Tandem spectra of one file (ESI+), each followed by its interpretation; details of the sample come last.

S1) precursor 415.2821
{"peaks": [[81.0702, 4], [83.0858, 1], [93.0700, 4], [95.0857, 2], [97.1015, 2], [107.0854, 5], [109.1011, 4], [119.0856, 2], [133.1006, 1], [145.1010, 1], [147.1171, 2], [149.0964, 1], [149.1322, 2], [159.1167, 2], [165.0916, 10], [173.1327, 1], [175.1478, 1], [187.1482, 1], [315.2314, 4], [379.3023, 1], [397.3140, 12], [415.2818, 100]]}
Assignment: Ion formula probably C24H40NaO4+. (p = 0.89). RT 5.7 min.
Peaks:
  415.2818 C24H40NaO4+ precursor
  315.2314 C21H31O2+
  187.1482 C14H19+
  175.1478 C13H19+
  173.1327 C13H17+
  165.0916 C10H13O2+
  159.1167 C12H15+
  149.1322 C11H17+
  149.0964 C10H13O+
  147.1171 C11H15+
  145.1010 C11H13+
  133.1006 C10H13+
  119.0856 C9H11+
  109.1011 C8H13+
  107.0854 C8H11+
  97.1015 C7H13+
  95.0857 C7H11+
  93.0700 C7H9+
  83.0858 C6H11+
  81.0702 C6H9+

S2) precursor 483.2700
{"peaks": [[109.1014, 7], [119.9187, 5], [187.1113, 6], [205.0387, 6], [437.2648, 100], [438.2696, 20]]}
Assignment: Precursor loses CH2O2 to 437.2648. Small ions: 109.1014 C8H13+. RT 5.7 min.

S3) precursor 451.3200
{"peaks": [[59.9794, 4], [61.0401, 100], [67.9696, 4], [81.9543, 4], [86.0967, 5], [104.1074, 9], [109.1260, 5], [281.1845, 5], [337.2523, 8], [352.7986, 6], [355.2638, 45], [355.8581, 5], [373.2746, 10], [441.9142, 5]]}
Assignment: Precursor loses C6H6 to 373.2746. Small ions: 104.1074 C5H14NO+. RT 5.8 min.

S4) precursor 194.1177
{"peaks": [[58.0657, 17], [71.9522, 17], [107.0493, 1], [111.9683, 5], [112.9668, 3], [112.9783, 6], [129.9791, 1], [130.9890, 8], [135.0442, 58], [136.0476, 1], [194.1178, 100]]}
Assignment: C11H16NO2+; most likely C11H16NO2 as [M]+. No structure assigned. (p = 0.81). RT 5.8 min.
Possible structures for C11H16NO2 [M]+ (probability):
  (4-carboxyphenyl)methyl-trimethylazanium, C[N+](C)(C)Cc1ccc(C(=O)O)cc1 (48%)
  (3-carboxyphenyl)methyl-trimethylazanium, C[N+](C)(C)Cc1cccc(C(=O)O)c1 (3%)
  none of these (49%)
Peaks:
  194.1178 C11H16NO2+ precursor
  135.0442 C8H7O2+
  58.0657 C3H8N+

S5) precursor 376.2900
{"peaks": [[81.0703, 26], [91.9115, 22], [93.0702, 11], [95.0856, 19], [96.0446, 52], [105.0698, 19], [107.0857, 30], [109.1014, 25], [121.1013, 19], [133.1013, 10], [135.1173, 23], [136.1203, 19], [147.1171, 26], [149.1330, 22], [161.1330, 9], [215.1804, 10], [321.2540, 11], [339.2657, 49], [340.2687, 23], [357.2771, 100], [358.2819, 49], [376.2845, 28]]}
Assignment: Small ions: 161.1330 C12H17+, 149.1330 C11H17+, 147.1171 C11H15+, 135.1173 C10H15+, 133.1013 C10H13+, 121.1013 C9H13+, 109.1014 C8H13+, 107.0857 C8H11+, 105.0698 C8H9+, 96.0446 C5H6NO+, 95.0856 C7H11+, 93.0702 C7H9+, 81.0703 C6H9+. RT 5.8 min.

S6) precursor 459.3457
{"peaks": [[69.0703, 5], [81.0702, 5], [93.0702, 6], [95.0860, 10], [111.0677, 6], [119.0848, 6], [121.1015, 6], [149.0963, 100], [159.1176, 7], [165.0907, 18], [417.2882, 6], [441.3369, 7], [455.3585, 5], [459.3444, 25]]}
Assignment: Ion formula probably C29H47O4+. A better scan would help confirm this. (p = 0.85). RT 5.7 min.
Possible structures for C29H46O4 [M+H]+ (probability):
  CC(C)CCCC(C)C1CCC2C3C(=O)C=C4CC(O)(CC(=O)O)CCC4(C)C3CCC12C (11%)
  none of these (89%)
Peaks:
  459.3444 C29H47O4+ precursor
  441.3369 C29H45O3+
  165.0907 C10H13O2+
  159.1176 C12H15+
  149.0963 C10H13O+
  121.1015 C9H13+
  119.0848 C9H11+
  95.0860 C7H11+
  93.0702 C7H9+
  81.0702 C6H9+
  69.0703 C5H9+

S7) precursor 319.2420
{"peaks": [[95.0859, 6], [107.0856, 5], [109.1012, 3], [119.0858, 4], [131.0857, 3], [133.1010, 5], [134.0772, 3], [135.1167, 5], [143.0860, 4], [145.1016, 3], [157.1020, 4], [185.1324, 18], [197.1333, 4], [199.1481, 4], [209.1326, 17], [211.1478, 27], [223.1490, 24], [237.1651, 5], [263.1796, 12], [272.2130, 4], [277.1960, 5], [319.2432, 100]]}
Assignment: Ion formula probably C24H31+. (p = 0.72). RT 5.8 min.
Peaks:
  319.2432 C24H31+ precursor
  277.1960 C21H25+
  263.1796 C20H23+
  223.1490 C17H19+
  211.1478 C16H19+
  209.1326 C16H17+
  199.1481 C15H19+
  197.1333 C15H17+
  185.1324 C14H17+
  157.1020 C12H13+
  145.1016 C11H13+
  143.0860 C11H11+
  135.1167 C10H15+
  133.1010 C10H13+
  131.0857 C10H11+
  119.0858 C9H11+
  109.1012 C8H13+
  107.0856 C8H11+
  95.0859 C7H11+

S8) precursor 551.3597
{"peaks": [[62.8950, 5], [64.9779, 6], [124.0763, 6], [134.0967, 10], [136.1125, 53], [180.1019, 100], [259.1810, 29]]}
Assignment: Small ions: 136.1125 C9H14N+, 134.0967 C9H12N+, 124.0763 C7H10NO+. Candidate ion formulas, none certain: C32H47N4O4+ (score 0.10, explains 86%). RT 5.7 min.

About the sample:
Organism: Rattus norvegicus
Instrument: Q Exactive
Preparation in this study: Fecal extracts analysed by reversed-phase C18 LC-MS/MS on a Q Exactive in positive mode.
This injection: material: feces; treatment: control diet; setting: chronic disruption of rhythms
Title: ONR Primary - Rat - fecal
